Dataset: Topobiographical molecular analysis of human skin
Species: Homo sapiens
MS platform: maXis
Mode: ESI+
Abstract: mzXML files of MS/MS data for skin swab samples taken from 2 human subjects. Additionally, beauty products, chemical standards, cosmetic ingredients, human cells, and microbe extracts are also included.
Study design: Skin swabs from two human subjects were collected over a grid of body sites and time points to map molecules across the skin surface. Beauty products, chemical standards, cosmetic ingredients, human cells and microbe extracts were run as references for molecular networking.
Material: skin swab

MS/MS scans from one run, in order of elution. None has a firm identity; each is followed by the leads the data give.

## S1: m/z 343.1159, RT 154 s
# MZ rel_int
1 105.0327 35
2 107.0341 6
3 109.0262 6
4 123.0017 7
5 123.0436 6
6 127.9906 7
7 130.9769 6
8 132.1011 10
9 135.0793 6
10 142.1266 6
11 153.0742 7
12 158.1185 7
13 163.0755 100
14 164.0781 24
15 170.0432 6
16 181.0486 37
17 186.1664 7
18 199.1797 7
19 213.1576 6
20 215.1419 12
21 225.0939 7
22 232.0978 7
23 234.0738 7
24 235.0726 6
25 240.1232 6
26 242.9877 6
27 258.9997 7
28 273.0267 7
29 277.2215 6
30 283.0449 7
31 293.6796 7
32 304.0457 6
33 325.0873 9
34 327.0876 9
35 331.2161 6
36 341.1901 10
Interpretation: Best ion formula, uncertain: C19H19O6+. This scan alone may not settle the call. (p = 0.78).
Fragment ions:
  105.0327 C7H5O+
  107.0341 C3H7O4+
  109.0262 C6H5O2+
  123.0436 C7H7O2+
  135.0793 C9H11O+
  163.0755 C10H11O2+
  181.0486 C9H9O4+
  235.0726 C16H11O2+
  327.0876 C18H15O6+

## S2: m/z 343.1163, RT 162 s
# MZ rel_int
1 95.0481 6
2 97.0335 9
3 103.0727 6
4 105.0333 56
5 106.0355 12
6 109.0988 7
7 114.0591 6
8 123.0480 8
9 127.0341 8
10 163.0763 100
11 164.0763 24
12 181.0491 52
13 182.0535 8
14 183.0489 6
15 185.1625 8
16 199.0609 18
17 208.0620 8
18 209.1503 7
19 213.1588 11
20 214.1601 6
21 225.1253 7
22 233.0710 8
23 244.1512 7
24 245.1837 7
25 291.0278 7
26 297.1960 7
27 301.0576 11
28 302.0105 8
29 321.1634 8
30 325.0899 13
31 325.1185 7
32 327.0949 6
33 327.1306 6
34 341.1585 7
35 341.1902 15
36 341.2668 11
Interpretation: Best ion formula, uncertain: C19H19O6+. This scan alone may not settle the call. (p = 0.77).
Fragment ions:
  95.0481 C6H7O+
  105.0333 C7H5O+
  109.0988 C8H13+
  163.0763 C10H11O2+
  181.0491 C9H9O4+
  199.0609 C9H11O5+
  225.1253 C16H17O+

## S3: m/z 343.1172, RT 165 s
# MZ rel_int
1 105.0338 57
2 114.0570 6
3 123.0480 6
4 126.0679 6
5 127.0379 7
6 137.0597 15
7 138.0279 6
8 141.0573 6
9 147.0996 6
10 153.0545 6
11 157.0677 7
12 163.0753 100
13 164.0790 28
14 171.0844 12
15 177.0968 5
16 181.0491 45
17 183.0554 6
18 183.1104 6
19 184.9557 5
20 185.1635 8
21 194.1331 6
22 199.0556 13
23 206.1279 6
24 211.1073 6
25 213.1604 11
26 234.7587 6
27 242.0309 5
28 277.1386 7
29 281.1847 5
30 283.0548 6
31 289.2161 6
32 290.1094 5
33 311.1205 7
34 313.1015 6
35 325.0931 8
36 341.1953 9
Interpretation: Best ion formula, uncertain: C19H19O6+. (p = 0.54).
Fragment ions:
  105.0338 C7H5O+
  127.0379 C6H7O3+
  137.0597 C8H9O2+
  153.0545 C8H9O3+
  163.0753 C10H11O2+
  181.0491 C9H9O4+
  313.1015 C18H17O5+

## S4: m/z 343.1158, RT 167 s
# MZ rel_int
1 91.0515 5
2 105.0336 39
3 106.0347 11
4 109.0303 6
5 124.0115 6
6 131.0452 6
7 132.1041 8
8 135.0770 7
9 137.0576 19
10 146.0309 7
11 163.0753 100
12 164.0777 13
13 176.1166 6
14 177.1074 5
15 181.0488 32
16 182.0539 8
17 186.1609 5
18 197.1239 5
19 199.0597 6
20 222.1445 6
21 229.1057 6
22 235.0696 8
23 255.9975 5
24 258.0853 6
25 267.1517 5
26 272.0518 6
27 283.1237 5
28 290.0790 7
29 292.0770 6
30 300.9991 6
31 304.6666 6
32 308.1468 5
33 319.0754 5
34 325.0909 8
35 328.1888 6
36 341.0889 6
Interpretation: Best ion formula, uncertain: C19H19O6+. This scan alone may not settle the call. (p = 0.77).
Fragment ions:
  105.0336 C7H5O+
  137.0576 C8H9O2+
  163.0753 C10H11O2+
  181.0488 C9H9O4+
  199.0597 C9H11O5+

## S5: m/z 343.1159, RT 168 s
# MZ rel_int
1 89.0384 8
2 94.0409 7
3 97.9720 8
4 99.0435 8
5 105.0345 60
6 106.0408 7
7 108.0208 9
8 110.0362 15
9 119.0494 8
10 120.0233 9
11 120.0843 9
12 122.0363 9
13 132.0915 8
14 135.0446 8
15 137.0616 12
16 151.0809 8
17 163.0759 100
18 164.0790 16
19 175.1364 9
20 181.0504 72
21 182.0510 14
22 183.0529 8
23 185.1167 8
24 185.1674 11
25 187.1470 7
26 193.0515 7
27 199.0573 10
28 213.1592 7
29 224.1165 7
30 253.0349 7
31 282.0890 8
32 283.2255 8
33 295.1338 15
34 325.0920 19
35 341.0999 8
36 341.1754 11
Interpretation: Best ion formula, uncertain: C19H19O6+. This scan alone may not settle the call. (p = 0.75).
Fragment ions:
  89.0384 C7H5+
  99.0435 C5H7O2+
  105.0345 C7H5O+
  119.0494 C8H7O+
  135.0446 C8H7O2+
  163.0759 C10H11O2+
  181.0504 C9H9O4+
  199.0573 C9H11O5+

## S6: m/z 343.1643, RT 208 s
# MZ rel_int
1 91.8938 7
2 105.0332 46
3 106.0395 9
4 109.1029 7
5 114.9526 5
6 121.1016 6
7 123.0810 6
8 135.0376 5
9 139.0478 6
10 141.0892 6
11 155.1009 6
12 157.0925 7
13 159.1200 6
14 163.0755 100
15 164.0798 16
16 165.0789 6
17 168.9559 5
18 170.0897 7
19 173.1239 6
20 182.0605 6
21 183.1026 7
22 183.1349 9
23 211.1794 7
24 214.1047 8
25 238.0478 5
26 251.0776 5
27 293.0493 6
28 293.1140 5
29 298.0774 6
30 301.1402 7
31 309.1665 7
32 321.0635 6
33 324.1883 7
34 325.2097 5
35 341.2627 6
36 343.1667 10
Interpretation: Best ion formula, uncertain: C19H23N2O4+. (p = 0.60).
Fragment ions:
  105.0332 C7H5O+
  121.1016 C9H13+
  123.0810 C8H11O+
  135.0376 C3H7N2O4+
  139.0478 C6H7N2O2+
  141.0892 C8H13O2+
  163.0755 C10H11O2+
  182.0605 C12H8NO+
  183.1349 C11H19O2+
  214.1047 C10H16NO4+
  301.1402 C18H21O4+
  343.1667 C19H23N2O4+ precursor

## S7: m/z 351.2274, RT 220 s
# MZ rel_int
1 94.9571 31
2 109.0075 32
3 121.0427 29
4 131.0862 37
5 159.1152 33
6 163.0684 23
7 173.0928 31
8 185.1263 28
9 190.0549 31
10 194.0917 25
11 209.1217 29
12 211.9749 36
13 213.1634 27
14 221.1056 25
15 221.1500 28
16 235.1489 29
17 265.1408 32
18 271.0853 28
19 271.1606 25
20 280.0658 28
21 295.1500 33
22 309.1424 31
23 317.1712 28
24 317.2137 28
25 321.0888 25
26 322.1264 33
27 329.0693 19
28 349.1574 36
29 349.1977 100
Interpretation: Best ion formula, uncertain: C22H32NaO2+. This ion alone may not settle the call.

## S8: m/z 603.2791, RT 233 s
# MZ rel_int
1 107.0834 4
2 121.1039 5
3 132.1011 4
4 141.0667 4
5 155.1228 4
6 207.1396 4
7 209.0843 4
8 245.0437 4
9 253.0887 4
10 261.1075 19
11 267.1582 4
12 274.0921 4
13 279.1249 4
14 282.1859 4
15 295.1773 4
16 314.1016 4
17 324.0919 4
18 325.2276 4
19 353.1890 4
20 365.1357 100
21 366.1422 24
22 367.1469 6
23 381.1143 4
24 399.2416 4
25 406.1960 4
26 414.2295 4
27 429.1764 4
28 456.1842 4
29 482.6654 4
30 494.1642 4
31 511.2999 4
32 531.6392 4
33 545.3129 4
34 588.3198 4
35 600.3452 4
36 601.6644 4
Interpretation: Best ion formula, uncertain: C32H43O11+. (p = 0.52).
Fragment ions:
  365.1357 C22H21O5+
  429.1764 C20H29O10+
